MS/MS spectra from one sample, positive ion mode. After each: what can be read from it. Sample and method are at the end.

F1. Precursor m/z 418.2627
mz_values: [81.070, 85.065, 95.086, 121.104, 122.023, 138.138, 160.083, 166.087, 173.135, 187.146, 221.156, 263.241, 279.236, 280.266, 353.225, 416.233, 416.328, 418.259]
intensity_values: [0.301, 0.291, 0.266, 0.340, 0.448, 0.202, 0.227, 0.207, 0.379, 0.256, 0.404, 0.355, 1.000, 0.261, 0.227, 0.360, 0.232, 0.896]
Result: Small ions: 95.086 C7H11+, 85.065 C5H9O+, 81.070 C6H9+. RT 333 s.

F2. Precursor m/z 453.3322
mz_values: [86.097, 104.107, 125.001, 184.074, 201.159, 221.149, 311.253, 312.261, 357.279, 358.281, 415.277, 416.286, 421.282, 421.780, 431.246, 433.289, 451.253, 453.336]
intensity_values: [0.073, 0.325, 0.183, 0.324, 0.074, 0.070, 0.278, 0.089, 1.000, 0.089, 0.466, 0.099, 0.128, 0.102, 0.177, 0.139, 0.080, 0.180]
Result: Small ions: 104.107 C5H14NO+, 86.097 C5H12N+. RT 410 s.

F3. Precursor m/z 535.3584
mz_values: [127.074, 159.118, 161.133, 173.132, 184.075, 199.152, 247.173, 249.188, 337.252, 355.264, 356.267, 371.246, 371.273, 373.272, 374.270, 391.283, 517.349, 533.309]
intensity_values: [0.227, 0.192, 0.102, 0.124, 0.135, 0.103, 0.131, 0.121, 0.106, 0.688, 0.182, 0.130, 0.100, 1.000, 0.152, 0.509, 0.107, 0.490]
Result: Neutral losses: H2O to 517.349. Small ions: 173.132 C13H17+. RT 389 s.

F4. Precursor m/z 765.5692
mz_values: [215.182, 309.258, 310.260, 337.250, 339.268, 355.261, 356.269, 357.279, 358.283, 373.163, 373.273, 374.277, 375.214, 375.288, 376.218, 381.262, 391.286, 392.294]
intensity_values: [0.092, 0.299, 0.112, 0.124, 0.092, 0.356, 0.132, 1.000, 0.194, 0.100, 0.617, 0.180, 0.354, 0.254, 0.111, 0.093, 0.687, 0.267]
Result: Tentative composition C48H77O7+. RT 379 s.

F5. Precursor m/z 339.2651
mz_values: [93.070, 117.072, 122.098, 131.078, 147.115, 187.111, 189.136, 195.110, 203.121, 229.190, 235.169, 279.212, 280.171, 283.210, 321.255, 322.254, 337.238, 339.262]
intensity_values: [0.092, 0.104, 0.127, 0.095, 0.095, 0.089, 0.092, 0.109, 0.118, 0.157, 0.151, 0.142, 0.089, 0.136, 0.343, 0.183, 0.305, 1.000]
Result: Neutral losses: H2O to 321.255. Small ions: 93.070 C7H9+. RT 370 s.

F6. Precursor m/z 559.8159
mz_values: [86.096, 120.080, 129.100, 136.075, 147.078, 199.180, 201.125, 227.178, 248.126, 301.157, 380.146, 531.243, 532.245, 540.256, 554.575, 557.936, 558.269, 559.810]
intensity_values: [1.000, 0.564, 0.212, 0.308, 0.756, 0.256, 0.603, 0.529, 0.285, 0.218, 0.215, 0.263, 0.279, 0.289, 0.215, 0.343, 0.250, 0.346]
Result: Small ions: 120.080 C8H10N+, 86.096 C5H12N+. RT 250 s.

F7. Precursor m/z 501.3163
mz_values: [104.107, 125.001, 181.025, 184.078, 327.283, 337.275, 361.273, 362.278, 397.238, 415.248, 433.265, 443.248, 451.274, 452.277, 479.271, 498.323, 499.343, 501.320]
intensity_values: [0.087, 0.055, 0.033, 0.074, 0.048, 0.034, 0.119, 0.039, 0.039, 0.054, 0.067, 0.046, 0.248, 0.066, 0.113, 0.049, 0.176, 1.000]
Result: Small ions: 104.107 C5H14NO+. RT 487 s.

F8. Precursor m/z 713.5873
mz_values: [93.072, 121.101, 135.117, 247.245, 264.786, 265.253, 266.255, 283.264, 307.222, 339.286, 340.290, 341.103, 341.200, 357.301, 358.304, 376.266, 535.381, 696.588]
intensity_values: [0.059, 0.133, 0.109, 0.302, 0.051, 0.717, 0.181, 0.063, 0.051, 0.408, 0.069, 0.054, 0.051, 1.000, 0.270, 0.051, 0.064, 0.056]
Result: Small ions: 135.117 C10H15+, 121.101 C9H13+. RT 598 s.

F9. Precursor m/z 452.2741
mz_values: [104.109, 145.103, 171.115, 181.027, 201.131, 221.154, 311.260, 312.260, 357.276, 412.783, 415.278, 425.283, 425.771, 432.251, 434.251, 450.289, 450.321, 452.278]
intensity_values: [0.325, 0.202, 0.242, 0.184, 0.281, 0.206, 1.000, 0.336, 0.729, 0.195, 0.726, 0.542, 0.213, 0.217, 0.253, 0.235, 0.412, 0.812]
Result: No annotation. RT 420 s.

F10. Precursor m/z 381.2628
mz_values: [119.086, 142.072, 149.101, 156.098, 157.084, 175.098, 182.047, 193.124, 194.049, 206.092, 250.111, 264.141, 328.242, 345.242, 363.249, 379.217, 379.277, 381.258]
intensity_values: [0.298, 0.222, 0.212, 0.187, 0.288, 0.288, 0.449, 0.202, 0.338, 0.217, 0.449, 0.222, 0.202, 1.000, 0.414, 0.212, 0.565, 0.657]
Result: Neutral losses: 2 H2O to 345.242. Small ions: 119.086 C9H11+. RT 285 s.

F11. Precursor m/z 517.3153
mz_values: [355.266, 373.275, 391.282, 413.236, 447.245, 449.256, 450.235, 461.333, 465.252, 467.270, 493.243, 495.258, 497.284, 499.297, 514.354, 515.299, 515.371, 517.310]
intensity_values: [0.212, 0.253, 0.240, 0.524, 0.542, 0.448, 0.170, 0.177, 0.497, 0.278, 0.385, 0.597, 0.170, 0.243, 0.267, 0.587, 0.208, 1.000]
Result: No confident match or formula. RT 380 s.

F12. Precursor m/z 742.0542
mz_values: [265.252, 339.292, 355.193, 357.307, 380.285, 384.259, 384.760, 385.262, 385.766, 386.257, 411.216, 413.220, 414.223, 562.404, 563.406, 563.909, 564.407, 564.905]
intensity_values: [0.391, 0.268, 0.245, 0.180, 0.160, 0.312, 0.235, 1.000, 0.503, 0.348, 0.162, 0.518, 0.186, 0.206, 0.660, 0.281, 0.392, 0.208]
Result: Unknown. RT 595 s.

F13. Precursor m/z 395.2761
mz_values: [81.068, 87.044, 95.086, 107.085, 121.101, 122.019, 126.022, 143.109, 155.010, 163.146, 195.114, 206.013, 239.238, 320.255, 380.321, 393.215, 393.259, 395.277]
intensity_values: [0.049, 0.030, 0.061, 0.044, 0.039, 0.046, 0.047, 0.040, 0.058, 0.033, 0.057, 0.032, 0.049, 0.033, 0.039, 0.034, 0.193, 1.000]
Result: Small ions: 121.101 C9H13+, 95.086 C7H11+, 87.044 C4H7O2+. RT 489 s.

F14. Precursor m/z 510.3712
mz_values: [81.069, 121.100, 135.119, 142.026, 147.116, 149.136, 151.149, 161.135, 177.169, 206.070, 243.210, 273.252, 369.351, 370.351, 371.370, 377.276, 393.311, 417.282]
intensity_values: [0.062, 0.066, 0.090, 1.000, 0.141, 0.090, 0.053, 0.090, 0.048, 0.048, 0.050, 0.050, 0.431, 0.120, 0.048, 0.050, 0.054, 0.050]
ion: ["C6H9+", null, null, "C2H9NO4P+", "C11H15+", null, null, null, null, null, "C18H27+", null, "C27H45+ (C2H8NO4P lost)", null, null, null, "C21H46O4P+ (C8H7N lost)", null]
Result: Tentatively CC(C)CCCC(C)C1CCC2C3CC=C4CC(OP(=O)(O)OCCN)CCC4(C)C3CCC12C or a related isomer (C29H52NO4P, [M+H]+). This scan alone may not settle the call. RT 592 s.

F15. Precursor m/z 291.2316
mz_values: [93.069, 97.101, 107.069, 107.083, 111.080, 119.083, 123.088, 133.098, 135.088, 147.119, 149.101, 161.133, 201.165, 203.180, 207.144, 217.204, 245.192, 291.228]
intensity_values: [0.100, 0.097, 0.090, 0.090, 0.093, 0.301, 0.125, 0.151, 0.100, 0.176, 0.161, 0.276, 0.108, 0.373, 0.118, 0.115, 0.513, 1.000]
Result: Small ions: 97.101 C7H13+. RT 512 s.

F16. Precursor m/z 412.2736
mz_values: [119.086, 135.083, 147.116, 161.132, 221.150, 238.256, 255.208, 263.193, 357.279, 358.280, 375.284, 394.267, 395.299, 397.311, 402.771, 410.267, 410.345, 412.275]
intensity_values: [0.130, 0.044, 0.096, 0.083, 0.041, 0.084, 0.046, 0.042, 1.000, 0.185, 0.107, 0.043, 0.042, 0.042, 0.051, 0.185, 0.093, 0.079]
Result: Small ions: 147.116 C11H15+, 119.086 C9H11+. RT 410 s.

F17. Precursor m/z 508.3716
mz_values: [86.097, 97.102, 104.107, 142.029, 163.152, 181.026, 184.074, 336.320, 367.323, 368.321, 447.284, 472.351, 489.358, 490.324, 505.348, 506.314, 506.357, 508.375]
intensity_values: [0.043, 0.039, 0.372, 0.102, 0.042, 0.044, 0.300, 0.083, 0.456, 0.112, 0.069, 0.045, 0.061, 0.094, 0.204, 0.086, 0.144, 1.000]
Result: Small ions: 104.107 C5H14NO+, 86.097 C5H12N+. RT 512 s.

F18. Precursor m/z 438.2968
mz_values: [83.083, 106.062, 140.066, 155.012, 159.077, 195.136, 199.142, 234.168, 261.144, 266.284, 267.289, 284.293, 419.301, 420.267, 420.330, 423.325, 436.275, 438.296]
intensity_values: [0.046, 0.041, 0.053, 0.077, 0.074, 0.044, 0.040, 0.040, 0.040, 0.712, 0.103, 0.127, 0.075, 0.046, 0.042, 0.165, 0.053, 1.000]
ion: [null, null, null, null, null, null, null, null, null, "C18H36N+ (C3H9O6P lost)", null, null, null, null, null, null, null, "C21H45NO6P+ (precursor)"]
Result: Probably LPE O-16:1, C21H44NO6P, as [M+H]+. RT 495 s.

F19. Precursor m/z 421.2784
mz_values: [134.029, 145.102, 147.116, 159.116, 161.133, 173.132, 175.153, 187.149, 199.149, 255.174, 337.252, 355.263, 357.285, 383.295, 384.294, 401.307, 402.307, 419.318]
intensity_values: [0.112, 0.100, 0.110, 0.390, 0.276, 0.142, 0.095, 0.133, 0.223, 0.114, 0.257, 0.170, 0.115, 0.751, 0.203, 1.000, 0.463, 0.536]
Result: Small ions: 161.133 C12H17+, 159.116 C12H15+, 147.116 C11H15+. RT 418 s.

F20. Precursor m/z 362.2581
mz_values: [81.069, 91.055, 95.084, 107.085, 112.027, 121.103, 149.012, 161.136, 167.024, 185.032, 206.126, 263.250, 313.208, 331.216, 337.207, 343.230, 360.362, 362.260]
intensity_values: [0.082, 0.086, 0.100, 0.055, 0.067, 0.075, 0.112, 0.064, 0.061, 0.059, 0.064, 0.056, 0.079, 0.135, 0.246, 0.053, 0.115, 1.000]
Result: Neutral losses: CH5N to 331.216. Small ions: 107.085 C8H11+, 81.069 C6H9+. RT 566 s.

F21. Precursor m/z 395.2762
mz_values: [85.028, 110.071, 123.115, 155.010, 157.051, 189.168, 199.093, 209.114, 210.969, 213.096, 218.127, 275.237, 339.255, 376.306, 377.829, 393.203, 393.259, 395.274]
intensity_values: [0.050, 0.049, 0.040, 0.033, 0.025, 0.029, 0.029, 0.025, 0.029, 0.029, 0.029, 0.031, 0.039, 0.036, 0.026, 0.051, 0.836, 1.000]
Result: Small ions: 110.071 C5H8N3+, 85.028 C4H5O2+. RT 447 s.

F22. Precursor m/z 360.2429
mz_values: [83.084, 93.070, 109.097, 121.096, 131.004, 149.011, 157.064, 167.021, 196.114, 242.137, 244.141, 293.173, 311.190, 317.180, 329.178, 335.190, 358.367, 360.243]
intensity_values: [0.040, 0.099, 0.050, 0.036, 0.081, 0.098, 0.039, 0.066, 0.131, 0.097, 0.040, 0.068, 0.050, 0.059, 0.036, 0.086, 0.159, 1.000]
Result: Small ions: 93.070 C7H9+. RT 518 s.

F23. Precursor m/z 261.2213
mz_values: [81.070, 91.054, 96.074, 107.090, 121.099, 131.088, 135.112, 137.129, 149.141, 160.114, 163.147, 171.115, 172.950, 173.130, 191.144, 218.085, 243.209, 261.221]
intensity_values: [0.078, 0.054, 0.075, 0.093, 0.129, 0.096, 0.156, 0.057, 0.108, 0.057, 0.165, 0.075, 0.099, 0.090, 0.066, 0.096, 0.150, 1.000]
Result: Ion formula C18H29O+; adduct and structure open. Possibly formed in the source. RT 513 s.

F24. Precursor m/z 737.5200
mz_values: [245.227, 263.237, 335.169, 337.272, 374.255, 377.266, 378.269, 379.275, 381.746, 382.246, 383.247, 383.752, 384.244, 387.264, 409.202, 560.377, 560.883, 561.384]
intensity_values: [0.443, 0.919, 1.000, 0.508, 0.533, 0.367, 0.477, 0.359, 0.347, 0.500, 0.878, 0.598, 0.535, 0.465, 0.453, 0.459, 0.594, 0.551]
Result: Unassigned. RT 561 s.

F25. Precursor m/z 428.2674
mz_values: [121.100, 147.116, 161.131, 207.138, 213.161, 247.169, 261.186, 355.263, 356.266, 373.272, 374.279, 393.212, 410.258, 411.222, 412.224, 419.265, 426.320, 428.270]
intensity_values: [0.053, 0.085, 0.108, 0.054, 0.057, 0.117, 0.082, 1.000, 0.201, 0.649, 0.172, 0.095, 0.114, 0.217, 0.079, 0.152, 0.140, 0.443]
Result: Neutral losses: H2O to 410.258. Small ions: 147.116 C11H15+. RT 335 s.

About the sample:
Source: Mus musculus
Acquired on: maXis
Preparation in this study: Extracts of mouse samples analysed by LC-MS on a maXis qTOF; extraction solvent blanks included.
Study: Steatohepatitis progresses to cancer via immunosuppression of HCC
